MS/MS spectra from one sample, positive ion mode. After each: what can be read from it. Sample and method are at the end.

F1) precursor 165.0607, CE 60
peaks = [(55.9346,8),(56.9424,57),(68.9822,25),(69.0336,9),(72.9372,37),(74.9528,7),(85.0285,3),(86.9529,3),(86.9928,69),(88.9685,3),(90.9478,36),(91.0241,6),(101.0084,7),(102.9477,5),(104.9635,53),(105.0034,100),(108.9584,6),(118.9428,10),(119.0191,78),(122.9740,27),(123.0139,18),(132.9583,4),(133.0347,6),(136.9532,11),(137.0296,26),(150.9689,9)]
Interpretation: Probably not a sample metabolite as such: magnesium adduct ion, MgC4H13O5+. The spectrum may be mixed. Observed at 592 s.

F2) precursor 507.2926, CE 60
peaks = [(83.0103,1,"C2H4NaO2+"),(126.0291,1),(141.0165,1,"C4H6NaO4+"),(185.0422,1,"C6H10NaO5+"),(463.2703,1),(507.2935,100,"C26H44NaO8+ precursor")]
Interpretation: C26H44NaO8+; most likely C26H44O8 as [M+Na]+. No structure assigned. Observed at 592 s.

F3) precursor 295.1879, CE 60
peaks = [(53.0389,23,"C4H5+"),(55.0181,8,"C3H3O+"),(55.0545,25,"C4H7+"),(65.0387,7,"C5H5+"),(67.0543,75,"C5H7+"),(69.0700,43,"C5H9+"),(71.0855,10,"C5H11+"),(79.0543,61,"C6H7+"),(81.0336,100,"C5H5O+"),(81.0700,66,"C6H9+"),(83.0492,22,"C5H7O+"),(83.0856,15,"C6H11+"),(84.9599,13),(90.9768,23),(91.0543,38,"C7H7+"),(93.0700,45,"C7H9+"),(95.0493,56,"C6H7O+"),(95.0857,22,"C7H11+"),(97.1014,9,"C7H13+"),(105.0447,11),(105.0700,27,"C8H9+"),(107.0857,28,"C8H11+"),(109.0650,12,"C7H9O+"),(109.1014,13,"C8H13+"),(119.0857,11,"C9H11+"),(121.1013,10,"C9H13+"),(125.0964,9,"C8H13O+"),(133.1013,20,"C10H13+"),(135.1169,9,"C10H15+"),(147.1167,12,"C11H15+"),(149.1330,9,"C11H17+"),(151.1120,41,"C10H15O+"),(161.1327,15,"C12H17+"),(249.2204,8),(277.2169,27),(295.1891,16,"C15H28NaO4+ precursor")]
Interpretation: C15H28NaO4+; most likely C15H28O4 as [M+Na]+. No structure assigned. Class: Fatty Acyls. Another ion of the same compound would help confirm this. The spectrum may be mixed. Observed at 593 s.

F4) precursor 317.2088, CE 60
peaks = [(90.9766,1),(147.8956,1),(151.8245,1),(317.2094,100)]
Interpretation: Ion formula C18H30NaO3+; adduct and structure open. Another ion of the same compound would help confirm this. Observed at 594 s.

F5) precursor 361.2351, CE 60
peaks = [(129.0183,1,"C5H5O4+"),(249.1098,1,"C12H18NaO4+"),(361.2357,100,"C20H34NaO4+ precursor")]
Interpretation: Ion formula probably C20H34NaO4+. Observed at 594 s.

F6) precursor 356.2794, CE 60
peaks = [(57.0701,100,"C4H9+ from *C(C)(C)C"),(77.0386,10,"C6H5+ phenyl"),(89.0598,44),(91.0543,26,"C7H7+"),(93.0700,32,"C7H9+"),(95.0493,44,"C6H7O+"),(103.0543,16,"C8H7+"),(105.0449,29),(118.0779,4),(121.0650,99,"C8H9O+"),(133.0861,18),(139.0755,8,"C8H11O2+"),(147.0808,5,"C10H11O+"),(165.0913,54,"C10H13O2+"),(209.1174,4),(227.1280,40,"C12H19O4+ from *c1ccc(OCCOCCOCCO)cc1")]
Interpretation: Likely CC(C)(C)CC(C)(C)c1ccc(OCCOCCOCCO)cc1 (C20H34O4, [M+NH4]+). Observed at 594 s.
Candidates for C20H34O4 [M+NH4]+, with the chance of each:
CC(C)(C)CC(C)(C)c1ccc(OCCOCCOCCO)cc1 0.71
not listed 0.29

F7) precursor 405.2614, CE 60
peaks = [(83.0104,1,"C2H4NaO2+"),(293.1358,1,"C14H22NaO5+"),(405.2621,100,"C22H38NaO5+ precursor")]
Interpretation: Ion formula probably C22H38NaO5+. Observed at 595 s.

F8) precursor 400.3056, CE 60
peaks = [(57.0701,100,"C4H9+ from *C(C)(C)C"),(77.0386,8,"C6H5+ phenyl"),(89.0598,70),(91.0543,28,"C7H7+"),(93.0700,32,"C7H9+"),(95.0492,35,"C6H7O+"),(103.0543,16,"C8H7+"),(105.0448,25),(117.0699,6,"C9H9+"),(118.0778,12,"C9H10+•"),(119.0493,3),(119.0857,5,"C9H11+"),(121.0649,100,"C8H9O+"),(133.0860,30),(147.0806,9,"C10H11O+"),(165.0912,53,"C10H13O2+"),(177.1124,6),(183.1019,5,"C10H15O3+"),(209.1174,15,"C12H17O3+"),(227.1277,5,"C12H19O4+"),(233.1902,8),(271.1544,44,"C14H23O5+ from *c1ccc(OCCOCCOCCOCCO)cc1"),(277.2165,7)]
Interpretation: Likely Triton X-45(n=4), CC(C)(C)CC(C)(C)c1ccc(OCCOCCOCCOCCO)cc1 (C22H38O5, [M+NH4]+). Observed at 595 s.
Candidates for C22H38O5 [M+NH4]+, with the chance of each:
Triton X-45(n=4), CC(C)(C)CC(C)(C)c1ccc(OCCOCCOCCOCCO)cc1 0.76
not listed 0.24

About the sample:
Species: Cormus domestica
Mass spectrometer: Thermo Q Exactive Orbitrap
Study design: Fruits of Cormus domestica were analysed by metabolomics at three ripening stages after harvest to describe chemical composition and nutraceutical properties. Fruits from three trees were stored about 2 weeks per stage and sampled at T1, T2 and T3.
This injection: extract: ethanol:water 4:1; material: fruit; time: T3 (ripening stage 3); method: positive mode, data-dependent top5 MS2; chromatography: Reversed phase; ACQUITY UPLC BEH C18 (100 x 2.1mm,1.7um)
Title: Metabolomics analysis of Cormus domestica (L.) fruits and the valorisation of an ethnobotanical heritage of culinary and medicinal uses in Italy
